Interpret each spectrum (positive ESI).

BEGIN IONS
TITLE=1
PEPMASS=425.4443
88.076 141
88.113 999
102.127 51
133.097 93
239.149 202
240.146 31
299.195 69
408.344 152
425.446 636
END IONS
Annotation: Small ions: 133.097 C5H13N2O2+, 102.127 C6H16N+, 88.113 C5H14N+, 88.076 C4H10NO+. Candidate ion formulas, none certain: C27H57N2O+ 0.16. RT = 4.5 min

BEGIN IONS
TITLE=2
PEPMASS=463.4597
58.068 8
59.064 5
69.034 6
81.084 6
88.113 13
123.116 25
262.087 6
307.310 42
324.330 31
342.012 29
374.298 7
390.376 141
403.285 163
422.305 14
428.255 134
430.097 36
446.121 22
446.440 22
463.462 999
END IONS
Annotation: Small ions: 123.116 C9H15+, 88.113 C5H14N+. RT = 4.5 min

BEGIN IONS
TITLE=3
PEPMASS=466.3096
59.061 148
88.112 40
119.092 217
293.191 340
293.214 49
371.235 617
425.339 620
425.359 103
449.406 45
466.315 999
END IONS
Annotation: Small ions: 88.112 C5H14N+, 59.061 C2H7N2+. RT = 4.5 min

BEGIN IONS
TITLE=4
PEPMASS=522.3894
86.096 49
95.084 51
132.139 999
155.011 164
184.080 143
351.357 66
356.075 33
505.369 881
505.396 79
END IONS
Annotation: Small ions: 132.139 C7H18NO+. Candidate ion formulas, none certain: C27H57NO6P+ 0.38. RT = 4.5 min

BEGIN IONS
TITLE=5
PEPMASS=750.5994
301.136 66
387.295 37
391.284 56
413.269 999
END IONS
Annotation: Candidate ion formulas, none certain: C41H85NO8P+ 0.81. If right, neutral C41H84NO8P, [M+H]+. If C41H85NO8P+: fragment formulas: 413.269 C19H42O7P+, 391.284 C24H39O4+. RT = 4.5 min

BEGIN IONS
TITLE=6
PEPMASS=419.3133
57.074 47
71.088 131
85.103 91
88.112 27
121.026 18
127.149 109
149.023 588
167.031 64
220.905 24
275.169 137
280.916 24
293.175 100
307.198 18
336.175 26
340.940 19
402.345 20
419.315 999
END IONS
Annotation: Best ion formula, uncertain: C26H43O4+. A better scan would help confirm this. Estimated probability 0.74. RT = 4.6 min.
Annotated peaks: 127.149: C9H19+; 149.023: C8H5O3+; 293.175: C17H25O4+; 419.315: precursor

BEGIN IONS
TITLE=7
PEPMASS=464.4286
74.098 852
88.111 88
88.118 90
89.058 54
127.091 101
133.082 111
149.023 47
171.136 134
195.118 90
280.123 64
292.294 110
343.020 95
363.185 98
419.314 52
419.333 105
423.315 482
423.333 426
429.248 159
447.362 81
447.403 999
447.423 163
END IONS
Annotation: Best ion formula, uncertain: C26H58NO5+. A better scan would help confirm this. RT = 4.6 min

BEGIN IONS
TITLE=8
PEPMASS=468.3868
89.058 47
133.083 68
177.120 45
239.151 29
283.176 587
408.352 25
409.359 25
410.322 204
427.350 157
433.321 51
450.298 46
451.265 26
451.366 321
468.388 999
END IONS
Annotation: Ion C24H54NO7+, likely [M+NH4]+ of C24H50O7; structure open. Likely class: Organooxygen compounds. A better scan would help confirm this. Estimated probability 0.89. RT = 4.7 min.
Annotated peaks: 239.151: C10H23O6+; 283.176: C12H27O7+; 451.366: C24H51O7+; 468.388: precursor
Chance of each structure for C24H50O7 [M+NH4]+: Hexaethylene glycol monododecyl ether, CCCCCCCCCCCCOCCOCCOCCOCCOCCOCCO, p=0.41; CCCCCCCCCCC(C)OCCOCCOCCOCCOCCOCCO (in silico), p=0.04; CCCCCCCC(CCCC)OCCOCCOCCOCCOCCOCCO, p=0.03; none of these, p=0.52

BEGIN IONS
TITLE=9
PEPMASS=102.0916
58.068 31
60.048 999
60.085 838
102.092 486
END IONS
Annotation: Best ion formula, uncertain: C5H12NO+. RT = 4.7 min

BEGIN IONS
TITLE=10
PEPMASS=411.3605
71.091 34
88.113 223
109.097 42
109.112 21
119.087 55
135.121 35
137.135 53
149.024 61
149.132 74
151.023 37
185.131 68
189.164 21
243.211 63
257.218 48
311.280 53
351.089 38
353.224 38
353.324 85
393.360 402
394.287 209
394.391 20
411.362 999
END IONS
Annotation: Best ion formula, uncertain: C29H47O+. A better scan would help confirm this. RT = 4.7 min

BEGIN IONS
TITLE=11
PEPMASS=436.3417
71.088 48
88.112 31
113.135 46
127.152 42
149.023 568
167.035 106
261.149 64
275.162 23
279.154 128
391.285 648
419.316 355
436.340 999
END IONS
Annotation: Mass differences fit NH3 to 419.316, C2H7N to 391.285. RT = 4.7 min

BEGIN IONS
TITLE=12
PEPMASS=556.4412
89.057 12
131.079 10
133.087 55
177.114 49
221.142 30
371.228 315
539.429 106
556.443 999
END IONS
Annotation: [M+NH4]+ of C28H58O9; a weak lead is Octaethylene glycol monododecyl ether, CCCCCCCCCCCCOCCOCCOCCOCCOCCOCCOCCOCCO or something close to it. Likely class: Organooxygen compounds. Estimated probability 0.53. RT = 4.7 min.
Annotated peaks: 133.087: C6H13O3+; 177.114: C8H17O4+; 371.228: C16H35O9+; 556.443: precursor
Chance of each structure for C28H58O9 [M+NH4]+: Octaethylene glycol monododecyl ether, CCCCCCCCCCCCOCCOCCOCCOCCOCCOCCOCCOCCO, p=0.34; CCCCCCCCCCC(C)OCCOCCOCCOCCOCCOCCOCCOCCO (in silico), p=0.04; none of these, p=0.62

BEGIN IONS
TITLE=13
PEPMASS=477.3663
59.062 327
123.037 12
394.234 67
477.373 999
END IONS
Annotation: Best ion formula, uncertain: C28H49N2O4+. Another ion of the same compound would help confirm this. RT = 4.7 min

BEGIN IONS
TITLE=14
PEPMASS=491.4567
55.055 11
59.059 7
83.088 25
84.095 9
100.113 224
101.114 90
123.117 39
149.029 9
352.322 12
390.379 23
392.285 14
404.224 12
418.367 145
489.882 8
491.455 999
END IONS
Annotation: [M+H]+ of C31H58N2O2; a weak lead is CCCCCCCCCCCCCCCCCCC1CC(=O)N(C2CC(C)(C)NC(C)(C)C2)C1=O or something close to it. A better scan would help confirm this. Estimated probability 0.64. RT = 4.7 min.
Annotated peaks: 100.113: C6H14N+; 123.117: C9H15+; 352.322: C22H42NO2+; 418.367: C27H48NO2+; 491.455: precursor
Chance of each structure for C31H58N2O2 [M+H]+: CCCCCCCCCCCCCCCCCCC1CC(=O)N(C2CC(C)(C)NC(C)(C)C2)C1=O, p=0.64; none of these, p=0.36

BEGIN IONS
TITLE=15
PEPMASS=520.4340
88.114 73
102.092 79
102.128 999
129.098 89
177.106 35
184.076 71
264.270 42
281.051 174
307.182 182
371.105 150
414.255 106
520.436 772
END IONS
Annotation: Candidate ion formulas, none certain: C32H58NO4+ 0.52. If C32H58NO4+: fragments: 264.270 C18H34N+, 184.076 C12H10NO+, 102.128 C6H16N+, 102.092 C5H12NO+. RT = 4.7 min

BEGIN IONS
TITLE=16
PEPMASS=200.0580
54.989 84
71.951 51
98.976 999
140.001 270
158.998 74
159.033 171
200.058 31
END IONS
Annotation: Reads as calcium adduct ion (CaC7H14NO3+). Estimated probability 0.58. RT = 4.8 min

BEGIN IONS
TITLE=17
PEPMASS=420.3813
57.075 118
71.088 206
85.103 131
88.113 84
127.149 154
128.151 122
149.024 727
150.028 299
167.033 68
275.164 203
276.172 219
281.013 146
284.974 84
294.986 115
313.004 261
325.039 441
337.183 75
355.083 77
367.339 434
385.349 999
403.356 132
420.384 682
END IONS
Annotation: Best ion formula, uncertain: C27H50NO2+. RT = 4.8 min

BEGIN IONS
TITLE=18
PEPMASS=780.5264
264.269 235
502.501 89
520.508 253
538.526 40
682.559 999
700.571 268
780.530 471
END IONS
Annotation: Composition C40H78NO11S+; not identified further. RT = 4.8 min

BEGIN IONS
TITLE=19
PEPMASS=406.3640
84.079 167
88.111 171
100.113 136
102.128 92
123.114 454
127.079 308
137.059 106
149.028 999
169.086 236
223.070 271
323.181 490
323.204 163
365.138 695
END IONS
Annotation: Small ions: 102.128 C6H16N+, 100.113 C6H14N+. RT = 4.9 min

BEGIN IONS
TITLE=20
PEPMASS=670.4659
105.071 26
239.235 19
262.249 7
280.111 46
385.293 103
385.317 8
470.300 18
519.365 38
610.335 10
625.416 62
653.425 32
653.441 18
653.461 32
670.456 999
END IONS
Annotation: Mass differences fit NH3 to 653.441. Small ions: 105.071 C8H9+. RT = 5.0 min

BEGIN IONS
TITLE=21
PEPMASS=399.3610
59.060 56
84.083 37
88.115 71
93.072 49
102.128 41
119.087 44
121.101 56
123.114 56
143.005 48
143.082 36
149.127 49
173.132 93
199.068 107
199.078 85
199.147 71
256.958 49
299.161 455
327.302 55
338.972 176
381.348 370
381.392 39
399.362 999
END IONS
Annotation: Best ion formula, uncertain: C28H47O+. RT = 5.0 min

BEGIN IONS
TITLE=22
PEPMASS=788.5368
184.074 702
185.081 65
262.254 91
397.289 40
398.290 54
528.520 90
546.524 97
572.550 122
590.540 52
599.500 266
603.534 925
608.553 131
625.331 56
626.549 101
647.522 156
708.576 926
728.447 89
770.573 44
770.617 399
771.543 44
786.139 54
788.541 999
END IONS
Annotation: Best ion formula, uncertain: C42H79NO10P+. A better scan would help confirm this. Estimated probability 0.74. RT = 5.0 min.
Annotated peaks: 184.074: C5H15NO4P+; 185.081: C9H13O4+; 262.254: C18H32N+; 398.290: C22H40NO5+; 546.524: C36H68NO2+; 603.534: C39H71O4+; 647.522: C40H71O6+; 708.576: C42H78NO7+; 788.541: precursor

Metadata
Source: Mus musculus
Sample: enos background: +/+; genotype: db/m; material: sciatic nerve; health: control
Dataset: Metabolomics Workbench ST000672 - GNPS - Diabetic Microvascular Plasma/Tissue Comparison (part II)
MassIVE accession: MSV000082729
